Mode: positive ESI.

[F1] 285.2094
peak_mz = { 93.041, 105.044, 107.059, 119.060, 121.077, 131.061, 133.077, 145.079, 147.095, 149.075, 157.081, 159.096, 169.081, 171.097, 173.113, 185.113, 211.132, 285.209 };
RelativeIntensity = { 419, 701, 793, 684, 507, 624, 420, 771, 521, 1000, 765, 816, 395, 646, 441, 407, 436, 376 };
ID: Fragments with one fitting formula: 119.060 C7H7N2+. No formula scored well. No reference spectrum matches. tR 4.6 min.

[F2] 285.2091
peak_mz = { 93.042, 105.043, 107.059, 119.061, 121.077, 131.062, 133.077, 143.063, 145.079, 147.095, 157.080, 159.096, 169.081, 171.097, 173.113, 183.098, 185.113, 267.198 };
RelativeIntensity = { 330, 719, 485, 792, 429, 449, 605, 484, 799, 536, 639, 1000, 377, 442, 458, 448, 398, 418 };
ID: Precursor loses H2O to 267.198. Fragments with one fitting formula: 119.061 C7H7N2+. No formula scored well. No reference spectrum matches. tR 4.7 min.

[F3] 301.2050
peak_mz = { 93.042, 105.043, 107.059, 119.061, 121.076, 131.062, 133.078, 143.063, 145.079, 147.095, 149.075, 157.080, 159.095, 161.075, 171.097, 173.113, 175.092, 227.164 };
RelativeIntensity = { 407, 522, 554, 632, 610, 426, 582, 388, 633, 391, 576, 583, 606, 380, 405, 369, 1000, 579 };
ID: No formula scored well. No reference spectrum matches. tR 4.6 min.

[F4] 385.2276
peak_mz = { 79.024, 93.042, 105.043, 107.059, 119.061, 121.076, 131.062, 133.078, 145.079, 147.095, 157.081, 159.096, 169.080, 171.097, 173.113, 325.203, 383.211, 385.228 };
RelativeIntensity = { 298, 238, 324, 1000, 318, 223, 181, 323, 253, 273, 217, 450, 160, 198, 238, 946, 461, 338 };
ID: Fragments with one fitting formula: 119.061 C7H7N2+. No formula scored well. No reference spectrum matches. tR 4.7 min.

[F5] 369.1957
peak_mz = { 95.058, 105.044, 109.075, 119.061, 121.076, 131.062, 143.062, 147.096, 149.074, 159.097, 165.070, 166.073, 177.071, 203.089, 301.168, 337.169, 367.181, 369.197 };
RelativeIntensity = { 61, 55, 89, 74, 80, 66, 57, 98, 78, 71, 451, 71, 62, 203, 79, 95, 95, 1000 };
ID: Precursor loses CH4O to 337.169. Fragments with one fitting formula: 119.061 C7H7N2+, 105.044 C6H5N2+. No formula scored well. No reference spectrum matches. tR 4.7 min.

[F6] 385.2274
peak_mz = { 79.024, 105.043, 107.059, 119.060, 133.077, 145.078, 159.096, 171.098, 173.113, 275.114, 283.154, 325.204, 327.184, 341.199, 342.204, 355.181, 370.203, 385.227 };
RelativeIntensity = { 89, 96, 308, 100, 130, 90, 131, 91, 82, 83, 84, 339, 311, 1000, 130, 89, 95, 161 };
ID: Fragments with one fitting formula: 119.060 C7H7N2+. No formula scored well. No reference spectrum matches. tR 4.6 min.

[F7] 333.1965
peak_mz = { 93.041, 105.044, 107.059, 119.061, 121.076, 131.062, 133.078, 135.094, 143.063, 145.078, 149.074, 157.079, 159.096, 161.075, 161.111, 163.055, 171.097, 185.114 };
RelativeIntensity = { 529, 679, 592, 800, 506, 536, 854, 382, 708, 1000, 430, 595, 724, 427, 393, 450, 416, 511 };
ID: Fragments with one fitting formula: 163.055 C13H7+. No formula scored well. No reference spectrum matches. tR 4.6 min.

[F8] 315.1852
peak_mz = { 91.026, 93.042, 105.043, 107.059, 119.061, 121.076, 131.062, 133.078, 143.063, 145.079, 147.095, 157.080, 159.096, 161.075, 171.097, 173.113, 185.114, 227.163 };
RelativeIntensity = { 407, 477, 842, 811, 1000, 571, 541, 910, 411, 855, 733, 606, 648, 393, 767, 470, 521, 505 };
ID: Fragments with one fitting formula: 119.061 C7H7N2+. No formula scored well. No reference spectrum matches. tR 4.6 min.

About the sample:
Source: Sarcophyton glaucum
Mass spectrometer: maXis
Preparation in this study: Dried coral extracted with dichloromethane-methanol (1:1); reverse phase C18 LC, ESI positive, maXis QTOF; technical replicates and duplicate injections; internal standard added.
Run details: setting: Turtle Cove; extract: dichloromethane-methanol (1:1); latitude and longitude as deposited: 7.08 N, 134.26 E; strain: S. glaucum clade D; material: soft coral crude extract; method: C18 reverse phase, ESI positive, maXis
Dataset: Sarcophyton coral samples from Palau
Keywords: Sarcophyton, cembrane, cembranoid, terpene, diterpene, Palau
